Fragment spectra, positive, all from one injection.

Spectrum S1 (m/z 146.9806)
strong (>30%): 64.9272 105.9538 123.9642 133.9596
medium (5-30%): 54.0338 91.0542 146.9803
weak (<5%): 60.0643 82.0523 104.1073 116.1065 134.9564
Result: Reads as inorganic or metal-containing ion. (p = 0.80).

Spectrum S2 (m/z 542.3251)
strong (>30%): 104.1070 [C5H14NO+] 184.0742
medium (5-30%): 56.0494 [C3H6N+] 58.0647 [C3H8N+] 60.0806 [C3H10N+] 67.0545 [C5H7+] 69.0700 [C5H9+] 86.0965 [C5H12N+] 124.9998 146.9817 [C2H5NaO4P+] 176.9920 [C3H7NaO5P+] 189.1276 [C13H17O+] 337.2749 [C21H37O3+] 483.2471 [C23H41NaO7P+]
weak (<5%): 54.0340 61.0840 151.0151 290.0961
Result: Likely the lipid LPC 18:2 (C26H50NO7P, [M+Na]+). (p = 0.78).

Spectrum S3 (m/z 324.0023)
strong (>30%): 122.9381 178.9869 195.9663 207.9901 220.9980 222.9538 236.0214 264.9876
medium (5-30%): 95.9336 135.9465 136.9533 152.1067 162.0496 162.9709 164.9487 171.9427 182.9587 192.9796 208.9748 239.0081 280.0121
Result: Reads as inorganic or metal-containing ion. (p = 0.65).

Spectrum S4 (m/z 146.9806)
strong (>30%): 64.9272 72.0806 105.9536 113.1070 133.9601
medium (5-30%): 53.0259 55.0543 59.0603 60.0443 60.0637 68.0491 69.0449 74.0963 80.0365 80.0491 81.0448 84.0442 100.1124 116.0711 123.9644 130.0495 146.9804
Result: No confident formula. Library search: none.

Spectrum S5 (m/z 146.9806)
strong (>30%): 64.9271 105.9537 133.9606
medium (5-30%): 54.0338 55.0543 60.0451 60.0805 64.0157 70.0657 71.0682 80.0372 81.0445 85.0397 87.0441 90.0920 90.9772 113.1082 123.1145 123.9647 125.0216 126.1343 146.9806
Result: No confident formula. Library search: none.

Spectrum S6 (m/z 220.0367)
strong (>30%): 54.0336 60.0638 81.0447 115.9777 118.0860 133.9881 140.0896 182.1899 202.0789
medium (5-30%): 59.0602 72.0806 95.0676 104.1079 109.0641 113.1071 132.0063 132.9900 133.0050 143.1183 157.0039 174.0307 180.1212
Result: Neutral losses: CH2O2 to 174.0307. Small ions: 81.0447 C4H5N2+, 72.0806 C4H10N+, 59.0602 C2H7N2+, 54.0336 C3H4N+. No confident formula. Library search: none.

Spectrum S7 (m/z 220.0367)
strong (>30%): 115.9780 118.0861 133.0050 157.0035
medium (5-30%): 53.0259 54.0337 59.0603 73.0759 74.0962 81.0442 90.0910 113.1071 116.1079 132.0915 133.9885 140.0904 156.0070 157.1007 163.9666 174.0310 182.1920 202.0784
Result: Neutral losses: CH2O2 to 174.0310. Small ions: 81.0442 C4H5N2+, 73.0759 C3H9N2+, 59.0603 C2H7N2+, 54.0337 C3H4N+. No confident formula. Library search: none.

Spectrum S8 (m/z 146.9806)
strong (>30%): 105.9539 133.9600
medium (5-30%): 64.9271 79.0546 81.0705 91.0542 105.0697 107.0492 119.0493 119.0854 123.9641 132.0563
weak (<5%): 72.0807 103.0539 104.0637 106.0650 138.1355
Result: Reads as inorganic or metal-containing ion. (p = 0.80).

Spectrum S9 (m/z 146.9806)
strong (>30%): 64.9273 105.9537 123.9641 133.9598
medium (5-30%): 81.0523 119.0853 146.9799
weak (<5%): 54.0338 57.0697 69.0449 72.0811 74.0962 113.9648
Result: Reads as inorganic or metal-containing ion. (p = 0.80).

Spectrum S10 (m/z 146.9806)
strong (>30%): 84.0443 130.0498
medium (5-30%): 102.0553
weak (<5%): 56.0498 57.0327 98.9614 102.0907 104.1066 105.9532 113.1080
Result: No confident formula. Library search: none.

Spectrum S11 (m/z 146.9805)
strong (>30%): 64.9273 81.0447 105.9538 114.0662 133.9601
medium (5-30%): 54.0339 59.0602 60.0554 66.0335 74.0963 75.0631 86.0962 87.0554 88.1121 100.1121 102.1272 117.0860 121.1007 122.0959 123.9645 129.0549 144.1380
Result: No confident formula. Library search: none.

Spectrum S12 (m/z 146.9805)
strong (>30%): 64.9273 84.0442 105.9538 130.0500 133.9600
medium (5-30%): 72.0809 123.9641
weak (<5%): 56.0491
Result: No confident formula. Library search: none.

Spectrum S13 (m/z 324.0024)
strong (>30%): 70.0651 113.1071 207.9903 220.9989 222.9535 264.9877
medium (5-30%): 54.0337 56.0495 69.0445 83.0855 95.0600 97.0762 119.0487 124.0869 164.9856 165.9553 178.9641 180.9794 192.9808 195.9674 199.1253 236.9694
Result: Small ions: 113.1071 C6H13N2+, 97.0762 C5H9N2+, 95.0600 C5H7N2+, 83.0855 C6H11+, 70.0651 C4H8N+, 69.0445 C3H5N2+, 56.0495 C3H6N+, 54.0337 C3H4N+. No confident formula. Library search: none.

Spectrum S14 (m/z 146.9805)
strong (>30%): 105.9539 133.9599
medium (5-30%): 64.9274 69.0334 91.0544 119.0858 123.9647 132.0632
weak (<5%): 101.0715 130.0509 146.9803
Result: Reads as inorganic or metal-containing ion. (p = 0.80).

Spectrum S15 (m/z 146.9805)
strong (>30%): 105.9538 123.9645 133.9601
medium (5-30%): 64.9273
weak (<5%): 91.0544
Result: Reads as inorganic or metal-containing ion. (p = 0.80).

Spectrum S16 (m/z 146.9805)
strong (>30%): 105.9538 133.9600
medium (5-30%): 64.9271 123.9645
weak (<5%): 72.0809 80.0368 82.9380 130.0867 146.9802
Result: Reads as inorganic or metal-containing ion. (p = 0.80).

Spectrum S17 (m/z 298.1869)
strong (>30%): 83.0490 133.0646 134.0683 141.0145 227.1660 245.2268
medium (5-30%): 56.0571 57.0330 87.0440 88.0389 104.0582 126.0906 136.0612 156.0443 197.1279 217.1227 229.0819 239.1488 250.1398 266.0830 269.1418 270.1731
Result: Small ions: 88.0389 C3H6NO2+, 87.0440 C4H7O2+, 83.0490 C5H7O+, 57.0330 C3H5O+. No confident formula. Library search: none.

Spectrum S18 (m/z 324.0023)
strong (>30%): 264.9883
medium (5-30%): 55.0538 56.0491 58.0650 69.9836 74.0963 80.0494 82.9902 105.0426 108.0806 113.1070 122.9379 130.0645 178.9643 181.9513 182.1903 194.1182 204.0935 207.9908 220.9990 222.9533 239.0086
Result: Small ions: 113.1070 C6H13N2+, 108.0806 C7H10N+, 80.0494 C5H6N+, 74.0963 C4H12N+, 58.0650 C3H8N+, 56.0491 C3H6N+, 55.0538 C4H7+. Ranked ion formulas (unconfirmed): C9H10NO10S+ 0.12. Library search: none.

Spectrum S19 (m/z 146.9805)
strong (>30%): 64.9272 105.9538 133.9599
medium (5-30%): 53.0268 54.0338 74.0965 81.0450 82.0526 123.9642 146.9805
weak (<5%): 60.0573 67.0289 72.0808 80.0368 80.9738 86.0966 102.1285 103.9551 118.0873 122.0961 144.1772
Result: Reads as inorganic or metal-containing ion. (p = 0.80).

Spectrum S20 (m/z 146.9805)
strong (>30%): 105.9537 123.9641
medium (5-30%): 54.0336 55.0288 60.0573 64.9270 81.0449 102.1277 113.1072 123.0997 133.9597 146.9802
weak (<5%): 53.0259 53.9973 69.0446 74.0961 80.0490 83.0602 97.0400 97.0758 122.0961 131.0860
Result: Reads as inorganic or metal-containing ion. (p = 0.80).

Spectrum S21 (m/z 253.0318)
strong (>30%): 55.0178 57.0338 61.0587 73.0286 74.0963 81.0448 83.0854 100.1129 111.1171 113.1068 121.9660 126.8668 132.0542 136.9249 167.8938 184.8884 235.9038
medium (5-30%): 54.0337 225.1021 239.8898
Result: Small ions: 73.0286 C3H5O2+, 57.0338 C3H5O+, 55.0178 C3H3O+. No confident formula. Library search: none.

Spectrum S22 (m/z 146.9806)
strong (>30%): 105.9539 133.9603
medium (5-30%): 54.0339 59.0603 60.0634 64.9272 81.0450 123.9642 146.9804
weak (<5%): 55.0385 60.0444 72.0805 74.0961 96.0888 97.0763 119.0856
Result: Reads as inorganic or metal-containing ion. (p = 0.80).
